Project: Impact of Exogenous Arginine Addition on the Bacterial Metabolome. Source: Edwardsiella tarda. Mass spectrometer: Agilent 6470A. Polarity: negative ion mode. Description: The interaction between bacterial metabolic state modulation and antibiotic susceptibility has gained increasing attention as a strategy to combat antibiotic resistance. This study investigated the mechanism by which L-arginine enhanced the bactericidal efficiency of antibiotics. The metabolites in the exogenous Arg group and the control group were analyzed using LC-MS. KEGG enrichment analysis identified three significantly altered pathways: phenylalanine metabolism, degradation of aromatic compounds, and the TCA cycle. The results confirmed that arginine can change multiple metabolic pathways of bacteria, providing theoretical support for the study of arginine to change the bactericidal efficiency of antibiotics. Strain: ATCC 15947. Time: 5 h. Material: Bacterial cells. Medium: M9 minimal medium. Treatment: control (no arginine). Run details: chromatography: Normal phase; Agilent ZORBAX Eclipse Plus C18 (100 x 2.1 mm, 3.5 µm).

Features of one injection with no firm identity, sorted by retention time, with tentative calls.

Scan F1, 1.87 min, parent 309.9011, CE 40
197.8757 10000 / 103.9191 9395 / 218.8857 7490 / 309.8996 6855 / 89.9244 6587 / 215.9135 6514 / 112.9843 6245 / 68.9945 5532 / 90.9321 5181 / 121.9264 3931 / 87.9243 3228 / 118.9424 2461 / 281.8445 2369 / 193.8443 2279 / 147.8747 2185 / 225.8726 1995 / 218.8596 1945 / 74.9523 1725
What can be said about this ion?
Likely inorganic or metal-containing ion. (p = 0.80) The spectrum may be mixed.

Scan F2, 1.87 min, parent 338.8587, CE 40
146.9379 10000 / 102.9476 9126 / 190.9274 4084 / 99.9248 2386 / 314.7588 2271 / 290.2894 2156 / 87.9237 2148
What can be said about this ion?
Likely inorganic or metal-containing ion. (p = 0.80) The spectrum may be mixed.

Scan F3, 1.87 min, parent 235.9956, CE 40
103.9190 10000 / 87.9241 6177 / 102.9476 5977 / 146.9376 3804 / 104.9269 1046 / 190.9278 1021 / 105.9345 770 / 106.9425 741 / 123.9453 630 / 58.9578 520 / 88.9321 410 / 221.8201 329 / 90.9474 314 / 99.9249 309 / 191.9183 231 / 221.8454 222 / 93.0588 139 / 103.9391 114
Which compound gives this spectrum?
Likely inorganic or metal-containing ion. (p = 0.80) The spectrum may be mixed.

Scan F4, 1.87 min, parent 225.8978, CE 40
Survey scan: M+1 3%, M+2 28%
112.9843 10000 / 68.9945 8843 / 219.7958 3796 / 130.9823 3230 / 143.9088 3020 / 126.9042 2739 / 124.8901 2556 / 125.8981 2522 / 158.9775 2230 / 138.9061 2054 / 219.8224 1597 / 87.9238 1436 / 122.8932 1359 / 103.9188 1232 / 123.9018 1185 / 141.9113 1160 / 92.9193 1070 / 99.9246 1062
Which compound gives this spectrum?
Likely inorganic or metal-containing ion. (p = 0.80)

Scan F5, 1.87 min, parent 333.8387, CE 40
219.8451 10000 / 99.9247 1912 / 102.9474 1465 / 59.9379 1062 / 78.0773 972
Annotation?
Likely inorganic or metal-containing ion. (p = 0.65) The spectrum may be mixed.

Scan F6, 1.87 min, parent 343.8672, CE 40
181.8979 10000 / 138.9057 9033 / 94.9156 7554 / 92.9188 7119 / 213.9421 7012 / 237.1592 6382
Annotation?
Likely inorganic or metal-containing ion. (p = 0.65) The spectrum may be mixed.

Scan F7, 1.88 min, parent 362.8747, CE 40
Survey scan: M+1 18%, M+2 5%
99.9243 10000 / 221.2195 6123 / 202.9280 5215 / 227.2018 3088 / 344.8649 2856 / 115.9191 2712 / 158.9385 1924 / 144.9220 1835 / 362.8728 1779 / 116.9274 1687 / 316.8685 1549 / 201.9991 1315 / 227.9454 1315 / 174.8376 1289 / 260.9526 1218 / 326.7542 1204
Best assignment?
Likely inorganic or metal-containing ion. (p = 0.80)

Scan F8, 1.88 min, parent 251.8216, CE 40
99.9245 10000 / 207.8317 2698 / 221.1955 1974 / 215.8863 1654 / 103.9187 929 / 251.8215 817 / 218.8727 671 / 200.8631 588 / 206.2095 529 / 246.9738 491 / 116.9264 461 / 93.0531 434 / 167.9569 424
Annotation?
Likely inorganic or metal-containing ion. (p = 0.80) The spectrum may be mixed.

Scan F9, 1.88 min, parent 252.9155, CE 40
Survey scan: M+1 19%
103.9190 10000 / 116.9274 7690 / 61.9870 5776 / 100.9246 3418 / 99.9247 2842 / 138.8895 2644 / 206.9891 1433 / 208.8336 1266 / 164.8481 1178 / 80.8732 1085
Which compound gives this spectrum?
Likely inorganic or metal-containing ion. (p = 0.80)

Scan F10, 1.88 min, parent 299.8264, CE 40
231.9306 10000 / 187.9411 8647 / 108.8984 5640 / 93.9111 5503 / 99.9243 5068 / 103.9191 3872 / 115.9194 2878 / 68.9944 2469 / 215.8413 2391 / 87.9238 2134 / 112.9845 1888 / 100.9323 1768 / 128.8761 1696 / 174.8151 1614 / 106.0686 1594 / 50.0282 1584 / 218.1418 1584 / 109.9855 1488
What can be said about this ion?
Likely inorganic or metal-containing ion. (p = 0.80) The spectrum may be mixed.

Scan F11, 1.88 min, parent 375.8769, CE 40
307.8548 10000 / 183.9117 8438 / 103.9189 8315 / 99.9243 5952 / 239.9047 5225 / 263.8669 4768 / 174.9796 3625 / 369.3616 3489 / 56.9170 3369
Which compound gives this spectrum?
Likely inorganic or metal-containing ion. (p = 0.80) The spectrum may be mixed.

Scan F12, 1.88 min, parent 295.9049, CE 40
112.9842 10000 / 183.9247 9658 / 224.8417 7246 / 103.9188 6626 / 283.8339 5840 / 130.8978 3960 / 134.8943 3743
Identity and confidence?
Likely inorganic or metal-containing ion. (p = 0.80) The spectrum may be mixed.

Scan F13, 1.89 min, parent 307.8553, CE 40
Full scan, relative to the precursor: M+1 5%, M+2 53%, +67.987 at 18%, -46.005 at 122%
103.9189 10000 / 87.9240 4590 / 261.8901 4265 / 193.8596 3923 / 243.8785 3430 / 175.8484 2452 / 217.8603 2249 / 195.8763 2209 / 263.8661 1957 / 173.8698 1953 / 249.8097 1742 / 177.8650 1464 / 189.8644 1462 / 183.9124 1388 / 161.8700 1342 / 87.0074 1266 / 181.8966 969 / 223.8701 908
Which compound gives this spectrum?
Likely inorganic or metal-containing ion. (p = 0.80)

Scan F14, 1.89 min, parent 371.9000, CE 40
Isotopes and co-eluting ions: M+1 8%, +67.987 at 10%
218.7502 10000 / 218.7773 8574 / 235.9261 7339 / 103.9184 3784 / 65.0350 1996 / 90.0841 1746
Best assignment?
Likely inorganic or metal-containing ion. (p = 0.65)

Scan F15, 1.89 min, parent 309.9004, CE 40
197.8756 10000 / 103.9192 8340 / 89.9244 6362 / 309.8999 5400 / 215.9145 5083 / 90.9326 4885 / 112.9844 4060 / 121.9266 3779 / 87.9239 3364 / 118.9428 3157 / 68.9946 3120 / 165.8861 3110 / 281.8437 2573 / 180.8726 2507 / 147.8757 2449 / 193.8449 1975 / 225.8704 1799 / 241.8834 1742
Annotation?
Likely inorganic or metal-containing ion. (p = 0.80) The spectrum may be mixed.

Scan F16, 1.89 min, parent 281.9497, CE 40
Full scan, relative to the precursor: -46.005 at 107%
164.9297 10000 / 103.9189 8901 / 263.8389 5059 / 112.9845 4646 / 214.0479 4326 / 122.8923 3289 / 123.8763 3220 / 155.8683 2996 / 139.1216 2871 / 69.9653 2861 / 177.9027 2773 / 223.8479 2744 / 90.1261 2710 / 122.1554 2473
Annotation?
Likely inorganic or metal-containing ion. (p = 0.65)

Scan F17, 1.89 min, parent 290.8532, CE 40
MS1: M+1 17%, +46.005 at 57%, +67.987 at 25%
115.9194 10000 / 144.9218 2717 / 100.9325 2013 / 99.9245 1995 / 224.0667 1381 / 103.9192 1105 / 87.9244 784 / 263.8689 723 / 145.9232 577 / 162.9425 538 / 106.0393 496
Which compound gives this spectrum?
Likely inorganic or metal-containing ion. (p = 0.80)

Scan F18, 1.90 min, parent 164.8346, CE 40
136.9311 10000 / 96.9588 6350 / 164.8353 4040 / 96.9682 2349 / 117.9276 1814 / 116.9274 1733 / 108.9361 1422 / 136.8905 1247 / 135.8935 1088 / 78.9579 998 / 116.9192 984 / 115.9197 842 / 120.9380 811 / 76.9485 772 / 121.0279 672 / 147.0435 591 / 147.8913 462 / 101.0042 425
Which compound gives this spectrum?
Likely inorganic or metal-containing ion. (p = 0.80) The spectrum may be mixed.

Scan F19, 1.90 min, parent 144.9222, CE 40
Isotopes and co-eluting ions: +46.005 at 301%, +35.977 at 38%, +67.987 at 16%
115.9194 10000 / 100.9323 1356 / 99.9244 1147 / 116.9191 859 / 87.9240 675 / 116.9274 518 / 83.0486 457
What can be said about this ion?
Likely inorganic or metal-containing ion. (p = 0.80)

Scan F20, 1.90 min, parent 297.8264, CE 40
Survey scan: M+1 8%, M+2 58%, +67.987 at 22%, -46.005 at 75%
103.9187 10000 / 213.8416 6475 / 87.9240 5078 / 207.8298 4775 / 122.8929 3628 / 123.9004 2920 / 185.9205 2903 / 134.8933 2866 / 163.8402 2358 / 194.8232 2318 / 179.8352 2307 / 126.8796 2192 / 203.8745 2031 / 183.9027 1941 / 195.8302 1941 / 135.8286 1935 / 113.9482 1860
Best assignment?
Likely inorganic or metal-containing ion. (p = 0.80)

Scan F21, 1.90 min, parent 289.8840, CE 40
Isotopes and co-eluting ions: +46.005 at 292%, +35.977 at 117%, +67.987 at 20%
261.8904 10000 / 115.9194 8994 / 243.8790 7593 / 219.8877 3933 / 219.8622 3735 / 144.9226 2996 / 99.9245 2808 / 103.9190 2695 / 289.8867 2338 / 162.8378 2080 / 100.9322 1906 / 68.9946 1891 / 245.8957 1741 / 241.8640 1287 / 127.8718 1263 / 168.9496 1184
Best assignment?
Likely inorganic or metal-containing ion. (p = 0.80)

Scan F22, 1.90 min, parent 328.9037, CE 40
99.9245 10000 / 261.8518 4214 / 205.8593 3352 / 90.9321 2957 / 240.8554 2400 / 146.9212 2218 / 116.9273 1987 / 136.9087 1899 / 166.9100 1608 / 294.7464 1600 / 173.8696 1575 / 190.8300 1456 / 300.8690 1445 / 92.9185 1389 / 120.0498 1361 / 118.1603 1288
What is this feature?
Likely inorganic or metal-containing ion. (p = 0.80)

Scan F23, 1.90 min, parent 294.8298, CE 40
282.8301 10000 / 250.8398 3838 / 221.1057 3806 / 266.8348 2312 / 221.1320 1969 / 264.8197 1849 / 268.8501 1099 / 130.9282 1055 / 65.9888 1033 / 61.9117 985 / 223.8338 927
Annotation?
Likely inorganic or metal-containing ion. (p = 0.65) The spectrum may be mixed.

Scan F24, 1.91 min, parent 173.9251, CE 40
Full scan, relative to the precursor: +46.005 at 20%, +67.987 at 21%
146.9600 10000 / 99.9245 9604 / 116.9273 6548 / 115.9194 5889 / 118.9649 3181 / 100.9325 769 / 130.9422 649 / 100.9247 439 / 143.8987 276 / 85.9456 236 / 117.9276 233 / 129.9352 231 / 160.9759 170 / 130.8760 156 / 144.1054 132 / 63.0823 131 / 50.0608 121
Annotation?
Likely inorganic or metal-containing ion. (p = 0.80)

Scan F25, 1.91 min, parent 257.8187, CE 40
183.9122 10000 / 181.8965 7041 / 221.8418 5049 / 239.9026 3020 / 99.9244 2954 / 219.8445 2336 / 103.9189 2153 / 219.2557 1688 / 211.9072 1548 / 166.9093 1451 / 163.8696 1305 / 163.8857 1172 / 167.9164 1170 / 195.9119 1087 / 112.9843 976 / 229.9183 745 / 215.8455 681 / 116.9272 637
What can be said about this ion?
Likely inorganic or metal-containing ion. (p = 0.80) The spectrum may be mixed.
